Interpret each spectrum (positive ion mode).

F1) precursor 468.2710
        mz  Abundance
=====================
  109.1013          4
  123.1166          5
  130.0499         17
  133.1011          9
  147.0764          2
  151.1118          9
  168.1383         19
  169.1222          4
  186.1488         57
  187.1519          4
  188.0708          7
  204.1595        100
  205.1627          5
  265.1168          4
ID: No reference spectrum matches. No formula scored well. Small ions: 168.1383 C10H18NO+, 151.1118 C10H15O+, 133.1011 C10H13+, 130.0499 C5H8NO3+, 123.1166 C9H15+. It comes off at 1.5 min.

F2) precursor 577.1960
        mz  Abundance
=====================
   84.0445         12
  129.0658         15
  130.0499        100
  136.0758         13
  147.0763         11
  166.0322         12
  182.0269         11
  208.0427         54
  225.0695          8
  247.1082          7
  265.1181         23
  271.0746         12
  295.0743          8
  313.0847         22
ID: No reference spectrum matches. Candidate ion formulas, none certain: C26H33N4O9S+ 0.10. Small ions: 147.0763 C5H11N2O3+, 136.0758 C8H10NO+, 130.0499 C5H8NO3+, 129.0658 C5H9N2O2+, 84.0445 C4H6NO+. It comes off at 1.5 min.

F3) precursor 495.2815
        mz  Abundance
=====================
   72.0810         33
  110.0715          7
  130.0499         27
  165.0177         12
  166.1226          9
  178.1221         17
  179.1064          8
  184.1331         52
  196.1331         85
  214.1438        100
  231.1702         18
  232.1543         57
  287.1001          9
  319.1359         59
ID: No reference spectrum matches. No formula scored well. Small ions: 166.1226 C10H16NO+, 130.0499 C5H8NO3+, 72.0810 C4H10N+. It comes off at 1.5 min.

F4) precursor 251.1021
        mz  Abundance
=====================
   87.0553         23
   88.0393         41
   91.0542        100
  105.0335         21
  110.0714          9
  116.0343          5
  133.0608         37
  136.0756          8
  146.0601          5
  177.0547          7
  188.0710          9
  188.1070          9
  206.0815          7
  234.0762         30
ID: Tentatively 4-amino-4-oxo-2-[(2-phenylacetyl)amino]butanoic acid, NC(=O)CC(NC(=O)Cc1ccccc1)C(=O)O (C12H14N2O4, [M+H]+). Class: Carboxylic acids and derivatives. It comes off at 1.2 min.
Annotated peaks: 234.0762: C12H12NO4+ loss of NH3; 206.0815: C11H12NO3+ loss of CH3NO; 188.0710: C11H10NO2+ loss of CH5NO2; 177.0547: C10H9O3+ loss of C2H6N2O; 146.0601: C9H8NO+ loss of C3H7NO3; 136.0756: C8H10NO+ loss of C4H5NO3; 133.0608: C4H9N2O3+ loss of C8H6O; 116.0343: C4H6NO3+ loss of C8H9NO; 105.0335: C7H5O+ loss of C5H10N2O3; 91.0542: C7H7+ loss of C5H8N2O4; 88.0393: C3H6NO2+ loss of C9H9NO2; 87.0553: C3H7N2O+ loss of C9H8O3
Chance of each structure for C12H14N2O4 [M+H]+: 4-amino-4-oxo-2-[(2-phenylacetyl)amino]butanoic acid, NC(=O)CC(NC(=O)Cc1ccccc1)C(=O)O (0.62); not listed (0.38)

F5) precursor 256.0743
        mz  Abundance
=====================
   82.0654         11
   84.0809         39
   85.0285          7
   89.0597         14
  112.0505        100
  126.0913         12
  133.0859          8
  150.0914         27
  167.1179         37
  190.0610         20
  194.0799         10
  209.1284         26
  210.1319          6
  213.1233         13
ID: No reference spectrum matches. No formula scored well. Small ions: 150.0914 C9H12NO+, 126.0913 C7H12NO+, 112.0505 C4H6N3O+, 89.0597 C4H9O2+, 85.0285 C4H5O2+, 84.0809 C5H10N+, 82.0654 C5H8N+. Often a marker: 84.0809 (lysine or pipecolate immonium); isomers are possible. It comes off at 1.0 min.

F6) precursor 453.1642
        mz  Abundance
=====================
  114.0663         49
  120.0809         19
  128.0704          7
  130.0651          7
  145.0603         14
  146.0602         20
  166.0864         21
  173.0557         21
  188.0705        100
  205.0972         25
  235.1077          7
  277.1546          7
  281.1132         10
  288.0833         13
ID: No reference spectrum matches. Candidate ion formulas, none certain: C16H29N4O9S+ 0.11. Small ions: 173.0557 C6H9N2O4+, 145.0603 C5H9N2O3+, 130.0651 C9H8N+, 128.0704 C6H10NO2+, 120.0809 C8H10N+, 114.0663 C4H8N3O+. Often a marker: 120.0809 (phenylalanine immonium); isomers are possible. It comes off at 1.1 min.

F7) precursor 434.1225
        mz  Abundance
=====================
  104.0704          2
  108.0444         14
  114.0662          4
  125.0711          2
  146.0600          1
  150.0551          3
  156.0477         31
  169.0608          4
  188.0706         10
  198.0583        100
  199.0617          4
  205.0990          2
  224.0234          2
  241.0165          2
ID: Ion formula probably C16H24N3O9S+. It comes off at 1.1 min.
Annotated peaks: 198.0583: C9H12NO2S+; 188.0706: C11H10NO2+; 169.0608: C7H9N2O3+; 156.0477: C7H10NOS+; 108.0444: C6H6NO+

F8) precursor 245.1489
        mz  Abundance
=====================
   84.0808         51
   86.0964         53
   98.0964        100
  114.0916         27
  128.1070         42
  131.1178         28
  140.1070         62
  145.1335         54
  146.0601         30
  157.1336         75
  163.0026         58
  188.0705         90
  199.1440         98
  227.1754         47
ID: C11H21N2O4+; most likely C11H20N2O4 as [M+H]+. No structure assigned. It comes off at 1.1 min.
Annotated peaks: 199.1440: C10H19N2O2+ loss of CH2O2; 157.1336: C8H17N2O+ loss of C3H4O3; 146.0601: C9H8NO+ loss of C2H13NO3; 145.1335: C7H17N2O+ loss of C4H4O3; 140.1070: C8H14NO+ loss of C3H7NO3; 131.1178: C6H15N2O+ loss of C5H6O3; 128.1070: C7H14NO+ loss of C4H7NO3; 114.0916: C6H12NO+ loss of C5H9NO3; 98.0964: C6H12N+ loss of C5H9NO4; 86.0964: C5H12N+ loss of C6H9NO4; 84.0808: C5H10N+ loss of C6H11NO4

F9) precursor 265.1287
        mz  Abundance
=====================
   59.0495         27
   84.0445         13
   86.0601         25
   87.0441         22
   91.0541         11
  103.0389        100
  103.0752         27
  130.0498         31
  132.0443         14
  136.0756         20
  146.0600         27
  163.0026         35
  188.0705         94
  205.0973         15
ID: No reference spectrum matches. No formula scored well. Neutral losses: C6H10O5 to 103.0752. Small ions: 136.0756 C8H10NO+, 130.0498 C5H8NO3+, 103.0752 C5H11O2+, 103.0389 C4H7O3+, 87.0441 C4H7O2+, 86.0601 C4H8NO+, 84.0445 C4H6NO+, 59.0495 C3H7O+. Often a marker: 136.0756 (tyrosine immonium); isomers are possible. It comes off at 1.2 min.

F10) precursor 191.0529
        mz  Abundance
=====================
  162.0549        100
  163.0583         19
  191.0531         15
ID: [M+H]+ of C10H7NO3, probably Kynurenic acid, O=C(O)c1cc(=O)c2ccccc2[nH]1. What was isolated is the M+1 isotope of that ion. It comes off at 1.1 min.

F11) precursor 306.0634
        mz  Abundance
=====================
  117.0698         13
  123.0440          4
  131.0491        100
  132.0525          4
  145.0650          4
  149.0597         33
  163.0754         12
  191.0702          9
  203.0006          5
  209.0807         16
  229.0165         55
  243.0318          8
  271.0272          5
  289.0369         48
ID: Ion formula probably C11H16NO7S+. It comes off at 1.2 min.
Annotated peaks: 289.0369: C11H13O7S+ loss of NH3; 271.0272: C11H11O6S+ loss of H2O + NH3; 243.0318: C10H11O5S+ loss of CH5NO2; 229.0165: C9H9O5S+ loss of C2H7NO2; 209.0807: C11H13O4+ loss of H3NO3S; 203.0006: C7H7O5S+ loss of C4H9NO2; 163.0754: C10H11O2+ loss of CH5NO5S; 149.0597: C9H9O2+ loss of C2H7NO5S; 145.0650: C10H9O+ loss of CH7NO6S; 131.0491: C9H7O+ loss of C2H9NO6S; 117.0698: C9H9+ loss of C2H7NO7S
Chance of each structure for C11H12O7S [M+NH4]+: O=C1CCC(Cc2ccc(O)c(OS(=O)(=O)O)c2)O1 (0.16); O=C1CCC(Cc2ccc(OS(=O)(=O)O)c(O)c2)O1 (0.04); not listed (0.80)

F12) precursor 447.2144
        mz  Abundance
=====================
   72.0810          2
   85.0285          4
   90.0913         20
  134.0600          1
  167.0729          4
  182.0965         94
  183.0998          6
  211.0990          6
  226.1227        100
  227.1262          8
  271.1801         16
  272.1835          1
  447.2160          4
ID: Ion formula probably C23H31N2O7+. It comes off at 1.5 min.
Annotated peaks: 447.2160: C23H31N2O7+ precursor; 271.1801: C17H23N2O+ loss of C6H8O6; 226.1227: C15H16NO+; 182.0965: C13H12N+; 90.0913: C4H12NO+; 85.0285: C4H5O2+
Chance of each structure for C23H30N2O7 [M]+: CC(OCC[N+](C)(C)C1OC(C(=O)[O-])C(O)C(O)C1O)(c1ccccc1)c1ccccn1 (0.22); not listed (0.78)

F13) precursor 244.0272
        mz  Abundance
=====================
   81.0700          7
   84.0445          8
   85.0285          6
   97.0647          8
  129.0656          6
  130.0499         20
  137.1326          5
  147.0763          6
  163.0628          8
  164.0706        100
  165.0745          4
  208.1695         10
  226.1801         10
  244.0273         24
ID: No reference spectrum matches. Candidate ion formulas, none certain: C9H10NO5S+ 0.75. If right, neutral C9H9NO5S, [M+H]+. If C9H10NO5S+: main product ions: 164.0706 C9H10NO2+, 130.0499 C5H8NO3+, 97.0647 C6H9O+, 85.0285 C4H5O2+, 84.0445 C4H6NO+, 81.0700 C6H9+. Neutral losses: SO3 to 164.0706. It comes off at 1.2 min.

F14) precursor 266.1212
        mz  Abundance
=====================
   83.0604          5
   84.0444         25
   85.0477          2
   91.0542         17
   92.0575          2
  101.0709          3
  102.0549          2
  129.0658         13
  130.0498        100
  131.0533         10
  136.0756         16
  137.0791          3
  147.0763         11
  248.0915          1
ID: [M+H]+ of C13H16N2O4, probably Phenylacetylglutamine, NC(=O)CCC(NC(=O)Cc1ccccc1)C(=O)O. Class: Carboxylic acids and derivatives. What was isolated is the M+1 isotope of that ion. It comes off at 1.5 min.

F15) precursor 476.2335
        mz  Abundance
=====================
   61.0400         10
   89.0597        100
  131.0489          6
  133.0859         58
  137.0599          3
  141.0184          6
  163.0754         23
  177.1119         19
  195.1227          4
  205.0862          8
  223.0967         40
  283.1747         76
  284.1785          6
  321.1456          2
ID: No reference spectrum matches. No formula scored well. Small ions: 141.0184 C6H5O4+, 133.0859 C6H13O3+, 89.0597 C4H9O2+. Often a marker: 133.0859 (polyethylene glycol unit), 89.0597 (polyethylene glycol unit); isomers are possible. It comes off at 1.4 min.

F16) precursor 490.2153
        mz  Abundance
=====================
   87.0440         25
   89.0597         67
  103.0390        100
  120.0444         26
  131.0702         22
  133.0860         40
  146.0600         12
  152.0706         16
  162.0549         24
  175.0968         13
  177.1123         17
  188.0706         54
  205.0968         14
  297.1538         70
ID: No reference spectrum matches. No formula scored well. Small ions: 152.0706 C8H10NO2+, 133.0860 C6H13O3+, 131.0702 C6H11O3+, 103.0390 C4H7O3+, 89.0597 C4H9O2+, 87.0440 C4H7O2+. Often a marker: 133.0860 (polyethylene glycol unit), 89.0597 (polyethylene glycol unit); isomers are possible. It comes off at 1.2 min.

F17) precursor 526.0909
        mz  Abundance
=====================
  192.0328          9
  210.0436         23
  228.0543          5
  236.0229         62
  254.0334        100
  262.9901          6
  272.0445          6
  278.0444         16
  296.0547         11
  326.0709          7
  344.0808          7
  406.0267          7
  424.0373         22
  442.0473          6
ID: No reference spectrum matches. Candidate ion formulas, none certain: C24H20N3O9S+ 0.13. It comes off at 1.3 min.

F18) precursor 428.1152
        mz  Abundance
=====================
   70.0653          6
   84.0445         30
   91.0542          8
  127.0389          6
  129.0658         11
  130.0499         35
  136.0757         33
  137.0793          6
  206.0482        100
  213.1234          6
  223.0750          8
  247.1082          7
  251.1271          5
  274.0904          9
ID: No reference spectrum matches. No formula scored well. Small ions: 136.0757 C8H10NO+, 130.0499 C5H8NO3+, 129.0658 C5H9N2O2+, 127.0389 C6H7O3+, 91.0542 C7H7+, 84.0445 C4H6NO+, 70.0653 C4H8N+. Often a marker: 136.0757 (tyrosine immonium), 84.0445 (glutamate or glutamine fragment); isomers are possible. It comes off at 1.3 min.

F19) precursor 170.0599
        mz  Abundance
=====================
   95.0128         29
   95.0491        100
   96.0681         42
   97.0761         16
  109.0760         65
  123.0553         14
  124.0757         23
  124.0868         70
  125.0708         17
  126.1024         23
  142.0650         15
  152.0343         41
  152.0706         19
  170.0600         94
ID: Ion formula probably C11H8NO+. May be an in-source fragment. Much of the strong signal is not assigned to this ion. It comes off at 1.1 min.

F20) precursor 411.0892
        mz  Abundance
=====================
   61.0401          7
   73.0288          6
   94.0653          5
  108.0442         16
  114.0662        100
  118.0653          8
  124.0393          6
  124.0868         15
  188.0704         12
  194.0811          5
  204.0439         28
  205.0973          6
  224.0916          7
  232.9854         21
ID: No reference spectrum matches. No formula scored well. Small ions: 124.0868 C6H10N3+, 124.0393 C6H6NO2+, 118.0653 C8H8N+, 114.0662 C4H8N3O+, 108.0442 C6H6NO+, 94.0653 C6H8N+, 73.0288 C3H5O2+. It comes off at 1.4 min.

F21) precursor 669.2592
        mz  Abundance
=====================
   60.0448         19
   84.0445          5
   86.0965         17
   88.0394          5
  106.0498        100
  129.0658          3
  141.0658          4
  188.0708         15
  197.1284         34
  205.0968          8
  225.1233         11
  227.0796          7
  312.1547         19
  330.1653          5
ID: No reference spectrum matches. No formula scored well. Small ions: 106.0498 C3H8NO3+, 86.0965 C5H12N+, 84.0445 C4H6NO+, 60.0448 C2H6NO+. Often a marker: 86.0965 (leucine or isoleucine immonium); isomers are possible. It comes off at 1.2 min.

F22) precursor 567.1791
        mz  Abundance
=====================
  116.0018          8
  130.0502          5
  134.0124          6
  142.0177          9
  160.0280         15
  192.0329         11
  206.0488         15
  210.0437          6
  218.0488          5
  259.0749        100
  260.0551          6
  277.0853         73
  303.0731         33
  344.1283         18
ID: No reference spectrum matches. Candidate ion formulas, none certain: C18H36N2O16P+ 0.20. It comes off at 1.6 min.

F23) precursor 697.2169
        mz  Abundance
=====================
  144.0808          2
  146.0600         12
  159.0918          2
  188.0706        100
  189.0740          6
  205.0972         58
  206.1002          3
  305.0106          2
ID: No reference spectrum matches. Candidate ion formulas, none certain: C22H42N4O19P+ 0.20. It comes off at 1.2 min.

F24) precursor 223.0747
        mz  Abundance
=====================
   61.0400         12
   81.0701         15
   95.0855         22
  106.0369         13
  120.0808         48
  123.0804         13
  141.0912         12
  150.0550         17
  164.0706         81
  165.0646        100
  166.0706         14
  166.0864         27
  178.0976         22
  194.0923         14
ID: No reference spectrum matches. No formula scored well. Small ions: 141.0912 C8H13O2+, 120.0808 C8H10N+, 95.0855 C7H11+, 81.0701 C6H9+. Often a marker: 120.0808 (phenylalanine immonium); isomers are possible. It comes off at 1.3 min.

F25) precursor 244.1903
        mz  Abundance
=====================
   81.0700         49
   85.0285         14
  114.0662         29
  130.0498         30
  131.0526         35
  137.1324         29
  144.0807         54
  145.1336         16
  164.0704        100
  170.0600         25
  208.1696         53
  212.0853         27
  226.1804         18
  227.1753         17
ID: Ion formula probably C13H26NO3+. Much of the strong signal is not assigned to this ion. It comes off at 1.3 min.

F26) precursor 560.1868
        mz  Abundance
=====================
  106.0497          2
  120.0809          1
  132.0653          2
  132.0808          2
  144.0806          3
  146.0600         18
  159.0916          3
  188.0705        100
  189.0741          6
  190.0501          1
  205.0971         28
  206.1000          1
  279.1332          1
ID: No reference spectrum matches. Candidate ion formulas, none certain: C26H30N3O11+ 0.30. It comes off at 1.1 min.

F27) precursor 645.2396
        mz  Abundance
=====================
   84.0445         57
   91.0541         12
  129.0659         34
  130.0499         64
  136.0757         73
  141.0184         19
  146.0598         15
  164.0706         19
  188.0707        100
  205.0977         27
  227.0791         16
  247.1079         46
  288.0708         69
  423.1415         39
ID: Ion formula probably C30H37N4O12+. It comes off at 1.2 min.
Annotated peaks: 288.0708: C11H14NO8+; 247.1079: C13H15N2O3+; 227.0791: C10H13NO5+•; 205.0977: C11H13N2O2+; 188.0707: C11H10NO2+; 164.0706: C9H10NO2+; 146.0598: C9H8NO+; 141.0184: C6H5O4+; 136.0757: C8H10NO+; 130.0499: C5H8NO3+; 129.0659: C5H9N2O2+; 91.0541: C7H7+; 84.0445: C4H6NO+

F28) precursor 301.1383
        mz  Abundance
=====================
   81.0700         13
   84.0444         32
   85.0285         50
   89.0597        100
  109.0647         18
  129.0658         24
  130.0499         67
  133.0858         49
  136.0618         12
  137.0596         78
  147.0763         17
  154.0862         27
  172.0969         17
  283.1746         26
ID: C13H21N2O6+; most likely C13H20N2O6 as [M+H]+. No structure assigned. Class: Carboxylic acids and derivatives. It comes off at 1.3 min.
Annotated peaks: 172.0969: C8H14NO3+ loss of C5H7NO3; 154.0862: C8H12NO2+ loss of C5H9NO4; 147.0763: C5H11N2O3+ loss of C8H10O3; 137.0596: C8H9O2+ loss of C5H12N2O4; 133.0858: C6H13O3+ loss of C7H8N2O3; 130.0499: C5H8NO3+ loss of C8H13NO3; 129.0658: C5H9N2O2+ loss of C8H12O4; 109.0647: C7H9O+ loss of C6H12N2O5; 89.0597: C4H9O2+; 85.0285: C4H5O2+; 84.0444: C4H6NO+; 81.0700: C6H9+

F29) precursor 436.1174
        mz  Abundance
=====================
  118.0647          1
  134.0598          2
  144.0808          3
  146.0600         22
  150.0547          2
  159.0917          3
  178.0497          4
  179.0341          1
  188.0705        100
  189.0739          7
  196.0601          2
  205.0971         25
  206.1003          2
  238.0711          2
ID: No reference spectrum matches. Candidate ion formulas, none certain: C19H22N3O7S+ 0.64. If right, neutral C19H21N3O7S, [M+H]+. If C19H22N3O7S+: assigned ions: 205.0971 C11H13N2O2+, 188.0705 C11H10NO2+, 146.0600 C9H8NO+. It comes off at 1.2 min.

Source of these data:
Organism or sample type: Homo sapiens
MS platform: Q Exactive
Material: urine
Method: C18 RP-UHPLC, positive mode, Q Exactive
Clinical group: no diabetes, overweight
Data set: IIN - Seed Urine Data
Keywords: Urine, Diabetes, Human
